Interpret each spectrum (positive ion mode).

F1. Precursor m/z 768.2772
> 69.0339 0.07 = C4H5O+
> 81.0335 0.05 = C5H5O+
> 85.0285 0.29 = C4H5O2+
> 97.0284 0.24 = C5H5O2+
> 109.0284 0.50 = C6H5O2+
> 127.0388 0.55 = C6H7O3+
> 145.0493 0.17 = C6H9O4+
> 163.0609 0.06 = C6H11O5+
> 187.0602 1.00 = C8H11O5+
> 188.0626 0.04
> 200.9727 0.04
> 205.0706 0.67 = C8H13O6+
> 372.4464 0.05
> 376.2306 0.05 = C18H34NO7+
> 478.6759 0.05
> 556.5427 0.05
Best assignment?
Tentatively CC(=O)OCC1OC(O)C(O)C(OC2OC(CO)C(O)C(OC3OC(CO)C(O)C(OC(C)=O)C3OC3OC(CO)C(O)C(O)C3O)C2O)C1O or a related isomer (C28H46O23, [M+NH4]+). Class: Organooxygen compounds. Retention time: 28 s.

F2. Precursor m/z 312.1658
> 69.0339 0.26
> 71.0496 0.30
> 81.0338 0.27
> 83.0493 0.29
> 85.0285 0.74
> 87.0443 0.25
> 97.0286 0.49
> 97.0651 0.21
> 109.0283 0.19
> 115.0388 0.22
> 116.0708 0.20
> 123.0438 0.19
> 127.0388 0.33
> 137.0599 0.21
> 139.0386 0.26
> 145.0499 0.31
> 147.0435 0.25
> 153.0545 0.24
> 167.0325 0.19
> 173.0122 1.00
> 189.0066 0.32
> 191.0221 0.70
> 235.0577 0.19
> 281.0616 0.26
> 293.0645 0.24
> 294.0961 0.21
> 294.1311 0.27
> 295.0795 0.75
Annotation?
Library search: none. No confident formula. By mass alone: 116.0708 C5H10NO2+, 87.0443 C4H7O2+, 85.0285 C4H5O2+. Retention time: 30 s.

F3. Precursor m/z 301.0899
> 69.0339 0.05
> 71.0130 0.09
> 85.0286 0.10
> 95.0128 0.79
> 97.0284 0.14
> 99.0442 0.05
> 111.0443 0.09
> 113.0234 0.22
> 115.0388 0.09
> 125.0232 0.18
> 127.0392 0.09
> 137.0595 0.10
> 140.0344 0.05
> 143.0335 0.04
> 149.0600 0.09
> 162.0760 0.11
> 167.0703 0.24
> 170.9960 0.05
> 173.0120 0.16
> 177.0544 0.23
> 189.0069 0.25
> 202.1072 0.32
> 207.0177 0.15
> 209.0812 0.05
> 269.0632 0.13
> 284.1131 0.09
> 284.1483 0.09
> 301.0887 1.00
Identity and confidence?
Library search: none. Formula candidates: C7H18N4O7P+ (93% of fragment height). Losses from the precursor: CH4O to 269.0632. By mass alone: 140.0344 C6H6NO3+, 115.0388 C5H7O3+, 113.0234 C5H5O3+, 95.0128 C5H3O2+, 85.0286 C4H5O2+, 71.0130 C3H3O2+. Retention time: 31 s.

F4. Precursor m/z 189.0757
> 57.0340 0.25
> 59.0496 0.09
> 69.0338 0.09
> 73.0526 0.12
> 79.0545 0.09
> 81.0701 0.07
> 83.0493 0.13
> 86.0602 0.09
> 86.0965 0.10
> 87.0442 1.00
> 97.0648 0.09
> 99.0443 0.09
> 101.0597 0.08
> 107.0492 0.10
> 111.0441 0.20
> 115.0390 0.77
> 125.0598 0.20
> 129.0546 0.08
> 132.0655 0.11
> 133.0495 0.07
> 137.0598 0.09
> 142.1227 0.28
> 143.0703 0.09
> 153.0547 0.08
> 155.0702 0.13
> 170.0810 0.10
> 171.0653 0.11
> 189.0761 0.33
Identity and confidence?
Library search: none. No confident formula. Losses from the precursor: H2O to 171.0653, CH2O2 + H2O to 125.0598, C5H8O4 to 57.0340. By mass alone: 132.0655 C5H10NO3+, 115.0390 C5H7O3+, 87.0442 C4H7O2+, 86.0602 C4H8NO+, 81.0701 C6H9+, 79.0545 C6H7+, 59.0496 C3H7O+, 57.0340 C3H5O+. Retention time: 33 s.

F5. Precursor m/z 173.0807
> 56.9653 0.11
> 57.0340 0.18 = C3H5O+ (C5H8O3 lost)
> 67.0547 0.11 = C5H7+ (C3H6O4 lost)
> 71.0495 0.88 = C4H7O+ (C4H6O3 lost)
> 72.0447 0.26
> 81.0337 0.21 = C5H5O+ (C3H8O3 lost)
> 81.0701 0.27 = C6H9+ (C2H4O4 lost)
> 84.0445 0.16
> 85.0285 0.10 = C4H5O2+ (C4H8O2 lost)
> 86.0601 0.31
> 95.0491 0.22 = C6H7O+ (C2H6O3 lost)
> 96.0445 0.18
> 99.0441 0.66 = C5H7O2+ (C3H6O2 lost)
> 109.0286 0.10 = C6H5O2+ (C2H8O2 lost)
> 109.0649 0.20 = C7H9O+ (CH2O2 + H2O lost)
> 111.0441 0.20 = C6H7O2+ (C2H6O2 lost)
> 113.0597 0.48 = C6H9O2+ (C2H4O2 lost)
> 114.0552 0.27
> 115.0754 0.11 = C6H11O2+ (C2H2O2 lost)
> 128.1070 1.00
> 129.0546 0.16 = C6H9O3+ (C2H4O lost)
> 132.0656 0.83
> 137.0597 0.17 = C8H9O2+ (2 H2O lost)
> 141.0546 0.13 = C7H9O3+ (CH4O lost)
> 148.9771 0.16
> 150.0142 0.17
> 155.0703 0.20 = C8H11O3+ (H2O lost)
> 173.0809 0.29 = C8H13O4+ (precursor)
What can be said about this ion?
Best ion formula, uncertain: C8H13O4+. Retention time: 33 s.

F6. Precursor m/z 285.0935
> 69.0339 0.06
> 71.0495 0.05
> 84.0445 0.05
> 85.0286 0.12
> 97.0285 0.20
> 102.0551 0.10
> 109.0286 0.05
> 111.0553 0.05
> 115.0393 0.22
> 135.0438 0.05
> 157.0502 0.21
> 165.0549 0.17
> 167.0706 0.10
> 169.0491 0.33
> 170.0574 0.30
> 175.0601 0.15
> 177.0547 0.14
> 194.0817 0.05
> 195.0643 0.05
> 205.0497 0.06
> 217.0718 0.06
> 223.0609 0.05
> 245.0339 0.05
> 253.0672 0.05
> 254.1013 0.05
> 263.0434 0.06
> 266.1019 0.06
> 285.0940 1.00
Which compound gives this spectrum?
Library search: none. No confident formula. Losses from the precursor: CH4O to 253.0672. By mass alone: 115.0393 C5H7O3+, 85.0286 C4H5O2+, 84.0445 C4H6NO+. Retention time: 34 s.

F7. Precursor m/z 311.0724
> 57.0704 0.05 = C4H9+
> 69.0338 0.05 = C4H5O+
> 81.0337 0.04 = C5H5O+
> 83.0490 0.06 = C5H7O+
> 84.9597 0.05
> 85.0284 0.13 = C4H5O2+
> 97.0282 0.07 = C5H5O2+
> 103.0392 0.04 = C4H7O3+
> 107.0493 0.04 = C7H7O+
> 115.0387 0.04 = C5H7O3+ (C7H9NaO5 lost)
> 121.0287 0.05 = C7H5O2+ (C5H11NaO6 lost)
> 123.0442 0.04 = C7H7O2+ (C5H9NaO6 lost)
> 127.0391 0.06 = C6H7O3+ (C6H9NaO5 lost)
> 136.0625 0.04
> 137.0595 0.05 = C8H9O2+ (C4H7NaO6 lost)
> 139.0389 0.04 = C7H7O3+ (C5H9NaO5 lost)
> 145.0495 0.04 = C6H9O4+ (C6H7NaO4 lost)
> 151.0384 0.03 = C8H7O3+ (C4H9NaO5 lost)
> 152.0698 0.04
> 167.0332 0.04 = C8H7O4+ (C4H9NaO4 lost)
> 167.0689 0.03 = C7H12NaO3+ (C5H4O5 lost)
> 169.0504 0.05 = C8H9O4+ (C4H7NaO4 lost)
> 170.0576 0.06
> 221.0806 0.04
> 280.1192 0.04
> 292.1157 0.04
> 293.0638 0.04 = C12H14NaO7+ (H2O lost)
> 311.0735 1.00 = C12H16NaO8+ (precursor)
Annotation?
Ion C12H16NaO8+, likely [M+Na]+ of C12H16O8; structure open. This scan alone may not settle the call. Retention time: 34 s.
Ranked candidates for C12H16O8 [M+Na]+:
  2-(2,4-dihydroxyphenoxy)-6-(hydroxymethyl)oxane-3,4,5-triol, OCC1OC(Oc2ccc(O)cc2O)C(O)C(O)C1O 17%
  2-(2,5-dihydroxyphenoxy)-6-(hydroxymethyl)oxane-3,4,5-triol, OCC1OC(Oc2cc(O)ccc2O)C(O)C(O)C1O 9%
  O=C1OC2C(OC(CO)C(O)C2O)OC12C=CC(O)C2 4%
  2-(2,3-dihydroxyphenoxy)-6-(hydroxymethyl)oxane-3,4,5-triol, OCC1OC(Oc2cccc(O)c2O)C(O)C(O)C1O 4%
  not listed 66%

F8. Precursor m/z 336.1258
> 67.0547 0.06 = C5H7+
> 69.0339 0.07 = C4H5O+
> 79.0543 0.06 = C6H7+
> 81.0339 0.06 = C5H5O+
> 95.0493 0.49 = C6H7O+
> 96.0439 0.07
> 97.0282 0.10 = C5H5O2+
> 101.0233 0.06 = C4H5O3+
> 107.0493 0.09 = C7H7O+
> 111.0444 0.06 = C6H7O2+
> 115.0391 0.09 = C5H7O3+
> 123.0440 0.60 = C7H7O2+
> 125.0231 0.08 = C6H5O3+
> 129.0542 0.07 = C6H9O3+
> 137.0601 0.11 = C8H9O2+ (C5H13NO7 lost)
> 141.0546 1.00 = C7H9O3+ (C6H13NO6 lost)
> 151.0391 0.07 = C8H7O3+ (C5H15NO6 lost)
> 159.0658 0.09 = C7H11O4+ (C6H11NO5 lost)
> 167.0707 0.20 = C9H11O3+ (C4H11NO6 lost)
> 169.0508 0.05 = C8H9O4+ (C5H13NO5 lost)
> 176.0914 0.13 = C7H14NO4+ (C6H8O5 lost)
> 177.0550 0.11 = C10H9O3+ (C3H13NO6 lost)
> 182.9967 0.06
> 209.0818 0.09 = C11H13O4+ (C2H9NO5 lost)
> 227.0904 0.06 = C11H15O5+ (C2H7NO4 lost)
> 266.9523 0.07
Best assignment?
Ion C13H22NO9+, likely [M+NH4]+ of C13H18O9; structure open. Retention time: 37 s.

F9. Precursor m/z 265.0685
> 69.0340 0.11 = C4H5O+ (C7H9NaO5 lost)
> 81.0335 0.22 = C5H5O+ (C6H9NaO5 lost)
> 85.0284 0.29 = C4H5O2+ (C7H9NaO4 lost)
> 87.0441 0.19 = C4H7O2+ (C7H7NaO4 lost)
> 95.0490 0.10 = C6H7O+ (C5H7NaO5 lost)
> 97.0284 0.47 = C5H5O2+ (C6H9NaO4 lost)
> 99.0440 0.22 = C5H7O2+ (C6H7NaO4 lost)
> 111.0440 0.24 = C6H7O2+ (C5H7NaO4 lost)
> 115.0390 0.51 = C5H7O3+ (C6H7NaO3 lost)
> 122.0712 0.22
> 123.0804 0.10 = C8H11O+ (C3H3NaO5 lost)
> 127.0389 0.21 = C6H7O3+ (C5H7NaO3 lost)
> 137.0589 0.11 = C8H9O2+ (C3H5NaO4 lost)
> 139.0389 0.11 = C7H7O3+ (C4H7NaO3 lost)
> 147.0804 0.12 = C10H11O+ (CH3NaO5 lost)
> 157.0496 0.38 = C7H9O4+ (C4H5NaO2 lost)
> 165.0912 0.12
> 167.0699 0.11 = C9H11O3+ (C2H3NaO3 lost)
> 175.0605 0.23 = C7H11O5+ (C4H3NaO lost)
> 183.0655 0.19 = C9H11O4+ (C2H3NaO2 lost)
> 193.0853 0.11
> 211.0967 0.24
> 213.0757 0.18 = C10H13O5+ (CHNaO lost)
> 229.1059 0.10
> 231.0863 0.18
> 247.1447 0.11
> 248.0907 0.18
> 265.0672 1.00 = C11H14NaO6+ (precursor)
Annotation?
Best ion formula, uncertain: C11H14NaO6+. This ion alone may not settle the call. Retention time: 37 s.

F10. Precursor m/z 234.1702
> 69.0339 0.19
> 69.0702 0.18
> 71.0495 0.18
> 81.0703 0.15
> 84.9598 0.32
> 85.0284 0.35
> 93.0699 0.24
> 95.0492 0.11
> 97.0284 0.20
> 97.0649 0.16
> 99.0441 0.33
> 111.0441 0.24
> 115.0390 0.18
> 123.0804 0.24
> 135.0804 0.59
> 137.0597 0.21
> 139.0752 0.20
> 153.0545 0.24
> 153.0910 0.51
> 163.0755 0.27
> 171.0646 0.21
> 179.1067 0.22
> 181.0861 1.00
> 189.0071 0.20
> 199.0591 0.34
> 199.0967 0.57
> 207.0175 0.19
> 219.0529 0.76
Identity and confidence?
Best ion formula, uncertain: C11H24NO4+. This scan alone may not settle the call. Retention time: 39 s.

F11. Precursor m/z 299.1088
> 85.0286 0.02 = C4H5O2+
> 89.0599 0.03 = C4H9O2+
> 107.0491 0.09 = C7H7O+ (C5H13NaO6 lost)
> 121.0279 0.02 = C7H5O2+ (C5H15NaO5 lost)
> 127.0391 0.02 = C6H7O3+ (C6H13NaO4 lost)
> 133.0861 0.02
> 136.0617 0.02
> 137.0593 0.02 = C8H9O2+ (C4H11NaO5 lost)
> 145.1008 0.02 = C11H13+ (CH7NaO7 lost)
> 149.0599 0.02 = C9H9O2+ (C3H11NaO5 lost)
> 151.0743 0.02 = C9H11O2+ (C3H9NaO5 lost)
> 167.0703 0.08 = C9H11O3+ (C3H9NaO4 lost)
> 179.0701 0.02 = C10H11O3+ (C2H9NaO4 lost)
> 181.0493 0.02 = C9H9O4+ (C3H11NaO3 lost)
> 213.0429 0.02
> 215.0007 0.02
> 225.0732 0.02 = C9H14NaO5+ (C3H6O2 lost)
> 229.0026 0.02
> 233.7728 0.02
> 257.0101 0.07
> 257.0335 0.02
> 267.0840 0.02 = C11H16NaO6+ (CH4O lost)
> 275.0203 0.02
> 281.0660 0.02
> 281.0994 0.05 = C12H18NaO6+ (H2O lost)
> 282.0988 0.02
> 282.1290 0.02
> 299.1095 1.00 = C12H20NaO7+ (precursor)
What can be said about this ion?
Ion C12H20NaO7+, likely [M+Na]+ of C12H20O7; structure open. This ion alone may not settle the call. Retention time: 41 s.

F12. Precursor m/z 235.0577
> 69.0340 0.09 = C4H5O+ (C6H7NaO4 lost)
> 71.0495 0.03
> 85.0285 0.23 = C4H5O2+ (C6H7NaO3 lost)
> 93.0702 0.04 = C7H9+ (C3H3NaO5 lost)
> 95.0490 0.04 = C6H7O+ (C4H5NaO4 lost)
> 98.0598 0.04
> 99.0439 0.02
> 103.0392 0.08 = C4H7O3+ (C6H5NaO2 lost)
> 120.0808 0.05
> 133.0494 0.05 = C5H9O4+ (C5H3NaO lost)
> 134.0963 0.17
> 137.0594 0.05 = C8H9O2+ (C2H3NaO3 lost)
> 149.0601 0.04 = C9H9O2+ (CH3NaO3 lost)
> 151.0390 0.45 = C8H7O3+ (C2H5NaO2 lost)
> 155.0703 0.05 = C8H11O3+ (C2HNaO2 lost)
> 161.0446 0.57 = C6H9O5+ (C4H3Na lost)
> 164.0705 0.05
> 177.0548 0.06 = C10H9O3+ (H3NaO2 lost)
> 179.0703 1.00
> 183.0649 0.05 = C9H11O4+ (CHNaO lost)
> 183.9118 0.04
> 191.0701 0.02
> 192.1020 0.05
> 201.0757 0.06
> 206.0814 0.04
> 213.9232 0.09
> 215.0225 0.06
> 220.0967 0.03
Best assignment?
Best ion formula, uncertain: C10H12NaO5+. This ion alone may not settle the call. Retention time: 42 s.

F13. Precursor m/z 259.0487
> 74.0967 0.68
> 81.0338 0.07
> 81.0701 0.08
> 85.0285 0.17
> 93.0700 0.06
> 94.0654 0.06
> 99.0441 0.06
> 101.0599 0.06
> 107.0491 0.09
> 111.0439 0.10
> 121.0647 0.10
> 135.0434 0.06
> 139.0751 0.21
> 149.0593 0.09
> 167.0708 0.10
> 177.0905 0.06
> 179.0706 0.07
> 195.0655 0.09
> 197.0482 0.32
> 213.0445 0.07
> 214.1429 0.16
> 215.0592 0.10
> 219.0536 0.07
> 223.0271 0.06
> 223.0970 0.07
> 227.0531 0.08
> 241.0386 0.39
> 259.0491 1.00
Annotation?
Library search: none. Formula candidates: C10H12ClN2O4+ (84% of fragment height). Losses from the precursor: H2O to 241.0386, CO2 to 215.0592, CH2O2 to 213.0445. By mass alone: 94.0654 C6H8N+, 93.0700 C7H9+, 85.0285 C4H5O2+, 81.0701 C6H9+. Retention time: 47 s.

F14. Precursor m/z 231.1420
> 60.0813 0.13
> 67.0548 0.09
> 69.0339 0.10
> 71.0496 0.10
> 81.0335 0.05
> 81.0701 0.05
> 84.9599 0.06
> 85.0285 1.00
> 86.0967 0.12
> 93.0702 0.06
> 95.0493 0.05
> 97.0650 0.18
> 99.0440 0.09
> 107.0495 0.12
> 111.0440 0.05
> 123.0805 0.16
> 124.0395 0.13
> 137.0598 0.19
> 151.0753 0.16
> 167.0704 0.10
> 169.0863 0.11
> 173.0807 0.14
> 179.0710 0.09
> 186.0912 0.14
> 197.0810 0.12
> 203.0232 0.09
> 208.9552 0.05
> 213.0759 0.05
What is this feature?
Best ion formula, uncertain: C11H20NO4+. What was isolated is the M+1 isotope of that ion. Retention time: 48 s.

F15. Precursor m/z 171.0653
> 55.0548 0.10 = C4H7+ (C4H4O4 lost)
> 72.0447 0.18
> 79.0545 0.11 = C6H7+ (C2H4O4 lost)
> 81.0701 0.14 = C6H9+ (C2H2O4 lost)
> 83.0492 0.11 = C5H7O+ (C3H4O3 lost)
> 89.0710 0.27
> 97.0648 0.92 = C6H9O+ (C2H2O3 lost)
> 98.0682 0.08
> 100.1120 0.17
> 106.0733 0.08
> 107.0491 0.08 = C7H7O+ (CH2O2 + H2O lost)
> 107.0854 0.09
> 108.0523 0.10
> 109.0647 0.08 = C7H9O+ (CH2O3 lost)
> 111.0440 0.69 = C6H7O2+ (C2H4O2 lost)
> 124.0839 0.13
> 125.0597 1.00 = C7H9O2+ (CH2O2 lost)
> 126.0632 0.10
> 127.0391 0.08 = C6H7O3+ (C2H4O lost)
> 130.9664 0.19
> 143.0703 0.08 = C7H11O3+ (CO lost)
> 148.9771 0.36
> 152.0692 0.10
> 153.0547 0.42 = C8H9O3+ (H2O lost)
> 153.0908 0.08
> 155.0340 0.23 = C7H7O4+ (CH4 lost)
> 157.0130 0.11
> 171.0652 0.22 = C8H11O4+ (precursor)
What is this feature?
Ion C8H11O4+, likely [M+H]+ of C8H10O4; structure open. Retention time: 53 s.

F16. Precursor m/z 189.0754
> 56.9654 0.10
> 69.0339 0.08 = C4H5O+ (C4H8O4 lost)
> 73.0286 0.08 = C3H5O2+ (C5H8O3 lost)
> 79.0544 0.09 = C6H7+ (C2H6O5 lost)
> 83.0493 0.11 = C5H7O+ (C3H6O4 lost)
> 84.0445 0.13
> 85.0285 0.08 = C4H5O2+ (C4H8O3 lost)
> 93.0700 0.10 = C7H9+ (CH4O5 lost)
> 97.0648 0.50 = C6H9O+ (C2H4O4 lost)
> 99.0441 0.10 = C5H7O2+ (C3H6O3 lost)
> 107.0855 0.08
> 111.0441 0.60 = C6H7O2+ (C2H6O3 lost)
> 115.0389 0.19 = C5H7O3+ (C3H6O2 lost)
> 121.9660 0.08
> 125.0597 1.00 = C7H9O2+ (CH2O2 + H2O lost)
> 125.0966 0.09
> 126.0633 0.08
> 130.0652 0.10
> 130.1225 0.15
> 143.0700 0.21 = C7H11O3+ (CH2O2 lost)
> 144.0259 0.09
> 146.0605 0.14
> 153.0309 0.15
> 153.0547 0.54 = C8H9O3+ (2 H2O lost)
> 153.0910 0.11
> 155.0701 0.11
> 166.9810 0.09
> 171.0656 0.14 = C8H11O4+ (H2O lost)
What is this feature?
Ion C8H13O5+, likely [M+H]+ of C8H12O5; structure open. Retention time: 56 s.

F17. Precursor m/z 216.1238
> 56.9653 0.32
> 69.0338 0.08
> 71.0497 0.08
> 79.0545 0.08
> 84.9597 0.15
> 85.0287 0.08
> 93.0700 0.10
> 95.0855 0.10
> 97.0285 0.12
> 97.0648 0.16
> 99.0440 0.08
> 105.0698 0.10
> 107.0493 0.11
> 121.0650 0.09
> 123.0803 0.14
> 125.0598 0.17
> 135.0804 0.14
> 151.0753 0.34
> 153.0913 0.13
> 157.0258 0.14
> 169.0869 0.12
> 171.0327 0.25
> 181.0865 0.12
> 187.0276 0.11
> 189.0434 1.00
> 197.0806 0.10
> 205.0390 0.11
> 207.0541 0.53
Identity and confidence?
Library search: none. No confident formula. Losses from the precursor: H2O + NH3 to 181.0865, C3H9NO2 to 125.0598. By mass alone: 95.0855 C7H11+, 93.0700 C7H9+, 85.0287 C4H5O2+, 79.0545 C6H7+. Retention time: 57 s.

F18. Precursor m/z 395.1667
> 140.0683 0.13
> 209.0786 1.00 = C9H14NaO4+ (C9H14O4 lost)
> 210.0826 0.12
Which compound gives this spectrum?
Best ion formula, uncertain: C18H28NaO8+. Retention time: 59 s.

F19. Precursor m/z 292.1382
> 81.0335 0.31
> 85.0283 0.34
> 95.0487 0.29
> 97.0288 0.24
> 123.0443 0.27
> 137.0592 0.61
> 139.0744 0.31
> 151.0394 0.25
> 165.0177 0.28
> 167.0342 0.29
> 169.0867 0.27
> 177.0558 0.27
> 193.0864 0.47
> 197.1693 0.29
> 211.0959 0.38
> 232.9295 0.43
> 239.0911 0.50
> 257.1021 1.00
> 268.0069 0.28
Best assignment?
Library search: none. No confident formula. Losses from the precursor: H2O + NH3 to 257.1021. By mass alone: 85.0283 C4H5O2+. Retention time: 61 s.

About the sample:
Source: Mus musculus
Acquired on: Q Exactive
Preparation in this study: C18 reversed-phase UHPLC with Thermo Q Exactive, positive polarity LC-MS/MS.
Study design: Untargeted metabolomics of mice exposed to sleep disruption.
Strain: C57BL/6N
Treatment: sleep disruption (group not specified)
Method: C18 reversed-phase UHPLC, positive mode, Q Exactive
Project: ONR MouseStudy
